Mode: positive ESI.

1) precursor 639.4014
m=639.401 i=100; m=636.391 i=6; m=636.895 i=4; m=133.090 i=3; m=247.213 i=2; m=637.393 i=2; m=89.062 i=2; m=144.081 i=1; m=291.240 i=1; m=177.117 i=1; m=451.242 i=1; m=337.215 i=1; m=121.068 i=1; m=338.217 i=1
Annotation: Best ion formula, uncertain: C33H60NaO10+. This ion alone may not settle the call. RT = 6.9 min

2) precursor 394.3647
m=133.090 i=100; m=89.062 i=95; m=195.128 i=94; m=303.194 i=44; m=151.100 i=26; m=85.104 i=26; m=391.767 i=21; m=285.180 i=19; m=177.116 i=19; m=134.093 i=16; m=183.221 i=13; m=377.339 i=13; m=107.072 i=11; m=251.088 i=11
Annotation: Mass differences fit NH3 to 377.339. No formula scored well. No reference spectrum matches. RT = 7.7 min

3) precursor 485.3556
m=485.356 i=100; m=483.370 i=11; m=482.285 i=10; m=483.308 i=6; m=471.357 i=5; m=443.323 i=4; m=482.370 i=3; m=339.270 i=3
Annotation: Best ion formula, uncertain: C29H50NaO4+. This ion alone may not settle the call. RT = 8.2 min

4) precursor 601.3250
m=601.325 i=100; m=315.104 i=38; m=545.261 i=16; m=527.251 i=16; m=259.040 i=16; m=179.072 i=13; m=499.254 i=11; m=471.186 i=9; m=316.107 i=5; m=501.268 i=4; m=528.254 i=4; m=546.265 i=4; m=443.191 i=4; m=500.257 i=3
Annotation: Mass differences fit C4H8 to 545.261. Candidate ion formulas, none certain: C30H49O12+ 0.12. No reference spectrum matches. RT = 8.2 min

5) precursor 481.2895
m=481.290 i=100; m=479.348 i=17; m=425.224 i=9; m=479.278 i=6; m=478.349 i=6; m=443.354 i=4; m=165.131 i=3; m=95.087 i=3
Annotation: Best ion formula, uncertain: C32H37N2O2+. A better scan would help confirm this. RT = 8.2 min

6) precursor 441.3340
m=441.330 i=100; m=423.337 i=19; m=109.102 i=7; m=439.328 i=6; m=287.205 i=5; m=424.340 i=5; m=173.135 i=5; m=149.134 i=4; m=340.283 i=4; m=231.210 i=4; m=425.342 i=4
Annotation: Fragments with one fitting formula: 149.134 C11H17+, 109.102 C8H13+. No formula scored well. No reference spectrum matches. RT = 8.2 min

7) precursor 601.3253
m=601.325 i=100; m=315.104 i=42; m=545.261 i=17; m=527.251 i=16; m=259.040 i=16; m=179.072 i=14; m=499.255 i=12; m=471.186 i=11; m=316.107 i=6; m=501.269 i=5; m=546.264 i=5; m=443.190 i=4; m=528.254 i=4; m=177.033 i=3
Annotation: Mass differences fit C4H8 to 545.261. Candidate ion formulas, none certain: C30H49O12+ 0.13. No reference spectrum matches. RT = 8.2 min

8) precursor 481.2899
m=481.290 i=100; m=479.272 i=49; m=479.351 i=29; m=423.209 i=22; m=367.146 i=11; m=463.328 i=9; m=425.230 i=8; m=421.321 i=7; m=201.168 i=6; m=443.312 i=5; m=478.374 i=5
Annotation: Best ion formula, uncertain: C32H37N2O2+. A better scan would help confirm this. RT = 8.2 min

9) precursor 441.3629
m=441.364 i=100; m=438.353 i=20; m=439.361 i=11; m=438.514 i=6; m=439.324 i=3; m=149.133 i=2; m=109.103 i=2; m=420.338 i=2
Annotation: Fragments with one fitting formula: 149.133 C11H17+, 109.103 C8H13+. No formula scored well. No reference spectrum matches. RT = 8.8 min

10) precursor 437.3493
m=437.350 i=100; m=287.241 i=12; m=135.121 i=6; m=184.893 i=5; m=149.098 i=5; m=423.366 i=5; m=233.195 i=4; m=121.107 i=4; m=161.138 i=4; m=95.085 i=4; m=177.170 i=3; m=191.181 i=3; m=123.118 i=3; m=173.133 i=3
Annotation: Fragments with one fitting formula: 123.118 C9H15+. No formula scored well. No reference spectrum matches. RT = 8.9 min

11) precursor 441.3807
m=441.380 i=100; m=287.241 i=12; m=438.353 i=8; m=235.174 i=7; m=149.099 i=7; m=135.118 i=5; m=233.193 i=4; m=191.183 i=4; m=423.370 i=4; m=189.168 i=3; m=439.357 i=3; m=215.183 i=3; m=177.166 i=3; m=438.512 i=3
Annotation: Mass differences fit H2O to 423.370. Fragments with one fitting formula: 135.118 C10H15+. No formula scored well. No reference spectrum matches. RT = 8.9 min

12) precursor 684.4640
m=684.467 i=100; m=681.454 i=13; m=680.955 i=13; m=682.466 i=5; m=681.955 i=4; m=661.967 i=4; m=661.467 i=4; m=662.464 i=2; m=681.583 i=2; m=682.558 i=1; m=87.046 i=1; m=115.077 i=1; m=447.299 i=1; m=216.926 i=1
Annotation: Fragments with one fitting formula: 115.077 C6H11O2+, 87.046 C4H7O2+. No formula scored well. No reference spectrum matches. RT = 9.1 min

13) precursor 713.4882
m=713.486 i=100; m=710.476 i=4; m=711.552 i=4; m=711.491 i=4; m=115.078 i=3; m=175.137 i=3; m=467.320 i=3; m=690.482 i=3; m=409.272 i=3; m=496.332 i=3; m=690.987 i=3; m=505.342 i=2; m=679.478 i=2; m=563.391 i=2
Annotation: No formula scored well. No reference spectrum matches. RT = 9.3 min

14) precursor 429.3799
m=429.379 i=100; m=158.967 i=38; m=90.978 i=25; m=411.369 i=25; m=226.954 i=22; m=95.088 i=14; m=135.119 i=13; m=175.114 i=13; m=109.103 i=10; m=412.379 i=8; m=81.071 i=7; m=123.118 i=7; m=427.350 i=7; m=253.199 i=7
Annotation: Mass differences fit H2O to 411.369. Fragments with one fitting formula: 135.119 C10H15+, 123.118 C9H15+, 109.103 C8H13+, 81.071 C6H9+. No formula scored well. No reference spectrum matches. RT = 9.4 min

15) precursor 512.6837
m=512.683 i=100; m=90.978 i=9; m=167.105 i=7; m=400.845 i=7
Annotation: Likely inorganic or metal-containing ion. A better scan would help confirm this. RT = 9.4 min

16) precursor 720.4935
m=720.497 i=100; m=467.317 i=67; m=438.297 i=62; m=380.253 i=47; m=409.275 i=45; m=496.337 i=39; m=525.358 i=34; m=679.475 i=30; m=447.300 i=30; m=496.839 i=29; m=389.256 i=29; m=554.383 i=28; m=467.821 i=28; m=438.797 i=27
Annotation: Candidate ion formulas, none certain: C41H71NO7P+ 0.10. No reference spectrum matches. RT = 9.5 min

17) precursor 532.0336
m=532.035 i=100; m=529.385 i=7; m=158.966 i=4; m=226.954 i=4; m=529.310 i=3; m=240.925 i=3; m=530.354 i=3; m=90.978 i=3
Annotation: Likely inorganic or metal-containing ion. RT = 9.6 min

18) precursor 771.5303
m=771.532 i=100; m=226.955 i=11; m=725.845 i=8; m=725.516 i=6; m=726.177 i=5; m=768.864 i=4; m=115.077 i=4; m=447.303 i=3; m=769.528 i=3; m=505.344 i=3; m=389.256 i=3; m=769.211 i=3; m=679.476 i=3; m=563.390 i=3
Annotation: No formula scored well. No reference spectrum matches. RT = 9.7 min

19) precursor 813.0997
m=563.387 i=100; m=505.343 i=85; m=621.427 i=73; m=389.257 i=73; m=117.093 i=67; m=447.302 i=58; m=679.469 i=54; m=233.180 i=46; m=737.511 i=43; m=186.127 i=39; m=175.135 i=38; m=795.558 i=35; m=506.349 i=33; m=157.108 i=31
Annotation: Fragments with one fitting formula: 117.093 C6H13O2+. No formula scored well. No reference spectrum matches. RT = 9.8 min

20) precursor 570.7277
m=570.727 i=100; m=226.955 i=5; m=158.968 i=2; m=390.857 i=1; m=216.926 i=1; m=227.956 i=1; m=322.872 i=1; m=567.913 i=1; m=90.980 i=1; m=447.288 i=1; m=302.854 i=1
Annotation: Likely inorganic or metal-containing ion. RT = 10.0 min

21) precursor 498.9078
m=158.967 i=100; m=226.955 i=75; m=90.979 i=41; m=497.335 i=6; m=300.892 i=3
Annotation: Likely inorganic or metal-containing ion. RT = 10.0 min

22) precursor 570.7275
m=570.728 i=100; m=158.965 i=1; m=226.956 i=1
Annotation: Likely inorganic or metal-containing ion. A better scan would help confirm this. RT = 10.0 min

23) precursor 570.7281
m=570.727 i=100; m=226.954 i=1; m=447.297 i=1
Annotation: Likely inorganic or metal-containing ion. A better scan would help confirm this. RT = 10.1 min

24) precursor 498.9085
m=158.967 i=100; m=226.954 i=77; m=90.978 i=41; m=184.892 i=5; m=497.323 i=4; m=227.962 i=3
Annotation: Probably not a sample metabolite as such: salt cluster ion, C7H3O10F6Na6+. RT = 10.1 min

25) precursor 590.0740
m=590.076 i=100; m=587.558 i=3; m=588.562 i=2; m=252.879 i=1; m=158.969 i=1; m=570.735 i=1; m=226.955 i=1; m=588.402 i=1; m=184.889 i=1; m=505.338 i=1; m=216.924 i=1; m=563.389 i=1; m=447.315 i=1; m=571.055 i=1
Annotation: Likely inorganic or metal-containing ion. RT = 10.2 min

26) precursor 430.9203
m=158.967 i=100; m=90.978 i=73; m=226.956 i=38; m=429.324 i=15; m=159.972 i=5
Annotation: Probably not a sample metabolite as such: salt cluster ion, C6H6O12Na7+. RT = 10.2 min

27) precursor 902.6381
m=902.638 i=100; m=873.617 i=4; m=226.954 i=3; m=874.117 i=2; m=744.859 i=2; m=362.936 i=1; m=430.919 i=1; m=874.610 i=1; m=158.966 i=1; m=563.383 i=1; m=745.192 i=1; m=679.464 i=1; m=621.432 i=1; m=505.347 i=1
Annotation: Mass differences fit C2H4 to 874.610. No formula scored well. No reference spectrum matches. RT = 10.4 min

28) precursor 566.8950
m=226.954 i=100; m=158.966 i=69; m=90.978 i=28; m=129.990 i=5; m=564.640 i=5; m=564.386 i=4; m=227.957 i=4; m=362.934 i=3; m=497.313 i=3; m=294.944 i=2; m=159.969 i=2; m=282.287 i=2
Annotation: Likely inorganic or metal-containing ion. RT = 10.6 min

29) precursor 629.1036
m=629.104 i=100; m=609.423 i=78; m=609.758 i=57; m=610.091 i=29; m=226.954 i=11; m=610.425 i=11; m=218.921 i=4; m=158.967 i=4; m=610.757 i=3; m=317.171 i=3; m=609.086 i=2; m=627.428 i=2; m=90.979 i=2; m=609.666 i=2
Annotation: Likely inorganic or metal-containing ion. A better scan would help confirm this. RT = 10.6 min

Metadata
Sample origin: Homo sapiens
Acquired on: impact
Extract: methanol-water (1:1)
Material: feces
Clinical group: healthy
Method: C18 reverse phase, positive ESI, Bruker Maxis Impact
Title: SEED Grants - - Fecal
